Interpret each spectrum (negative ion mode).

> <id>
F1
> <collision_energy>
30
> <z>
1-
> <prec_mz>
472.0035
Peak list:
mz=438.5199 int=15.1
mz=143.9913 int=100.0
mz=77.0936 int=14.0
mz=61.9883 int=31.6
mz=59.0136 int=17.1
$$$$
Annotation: Likely salt cluster ion: C10H15NO13Na5-. A better scan would help confirm this. (p = 0.69). Retention time: 24.0 min.

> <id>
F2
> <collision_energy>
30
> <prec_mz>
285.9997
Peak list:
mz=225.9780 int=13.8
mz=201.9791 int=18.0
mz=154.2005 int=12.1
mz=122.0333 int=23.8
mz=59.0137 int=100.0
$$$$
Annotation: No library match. Ranked ion formulas (unconfirmed): C7H10Cl2N3O5- 0.12; C6H10ClN3O6P- 0.12. Losses from the precursor: C2H4O2 to 225.9780. Retention time: 24.0 min.

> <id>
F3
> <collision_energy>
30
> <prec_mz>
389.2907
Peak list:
mz=143.9915 int=5.3
mz=61.9882 int=2.4
mz=59.0138 int=100.0 = C2H3O2-
$$$$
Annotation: Ion formula probably C21H41O6-. (p = 0.87) The spectrum may be mixed. Retention time: 24.0 min.

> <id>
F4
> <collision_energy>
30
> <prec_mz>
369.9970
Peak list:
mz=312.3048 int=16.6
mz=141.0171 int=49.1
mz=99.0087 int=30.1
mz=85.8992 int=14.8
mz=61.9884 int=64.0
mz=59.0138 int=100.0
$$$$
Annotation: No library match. Formula: undetermined. The spectrum may be mixed. Retention time: 24.0 min.

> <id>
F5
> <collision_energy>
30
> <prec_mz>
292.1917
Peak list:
mz=248.2035 int=59.6
mz=193.1607 int=52.0 = C13H21O- (C4H5NO2 lost)
mz=61.9882 int=100.0
mz=61.9850 int=16.5
mz=59.0140 int=40.5 = C2H3O2-
$$$$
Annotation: Ion formula probably C17H26NO3-. Another ion of the same compound would help confirm this. (p = 0.73) The spectrum may be mixed. Retention time: 24.0 min.

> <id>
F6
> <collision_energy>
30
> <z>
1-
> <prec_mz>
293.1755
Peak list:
mz=293.1768 int=71.8 = precursor
mz=249.1845 int=57.0
mz=236.1053 int=13.8 = C13H16O4-•
mz=234.8724 int=2.7
mz=221.1545 int=13.0 = C14H21O2- (C3H4O2 lost)
mz=220.1474 int=3.3
mz=212.0932 int=2.6
mz=211.9295 int=4.6
mz=211.0598 int=2.3
mz=208.0728 int=20.1
mz=194.1629 int=4.8
mz=193.1597 int=100.0 = C13H21O-
mz=192.1157 int=14.1 = C12H16O2-•
mz=166.0620 int=11.3
mz=148.9522 int=2.8
mz=136.0893 int=3.7
mz=129.0556 int=7.0 = C6H9O3-
mz=112.9855 int=2.6
mz=99.0087 int=2.5
mz=63.9925 int=3.7
mz=61.9883 int=23.8
mz=59.0138 int=10.7 = C2H3O2-
$$$$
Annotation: Ion formula C17H25O4-; adduct and structure open. A better scan would help confirm this. (p = 0.93). Retention time: 24.0 min.

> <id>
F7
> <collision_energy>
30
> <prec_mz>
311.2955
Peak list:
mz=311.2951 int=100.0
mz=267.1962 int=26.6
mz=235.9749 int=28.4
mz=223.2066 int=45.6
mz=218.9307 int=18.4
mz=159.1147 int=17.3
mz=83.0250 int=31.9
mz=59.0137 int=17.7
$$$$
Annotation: Likely formula C20H40O2 ([M-H]-, ion C20H39O2-). The spectrum may be mixed. Retention time: 24.0 min.

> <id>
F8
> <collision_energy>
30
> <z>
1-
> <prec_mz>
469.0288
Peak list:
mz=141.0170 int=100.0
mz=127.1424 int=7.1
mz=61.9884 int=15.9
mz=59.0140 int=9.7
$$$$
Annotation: Likely salt cluster ion: C12H18O12Na5-. (p = 0.92). Retention time: 24.0 min.

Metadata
Organism or sample type: Caenorhabditis elegans
Mass spectrometer: Thermo Orbitrap ID-X Tribrid
Study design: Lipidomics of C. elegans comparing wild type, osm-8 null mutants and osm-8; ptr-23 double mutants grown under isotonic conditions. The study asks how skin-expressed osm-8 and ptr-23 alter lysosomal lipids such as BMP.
Medium: NGM plates with OP50, 51 mM NaCl
Genotype: osm-8(dr170) mutant
Material: whole worms (day 1 adults)
Time: day 1 adult
Method: negative mode lipidomics, C18
Project: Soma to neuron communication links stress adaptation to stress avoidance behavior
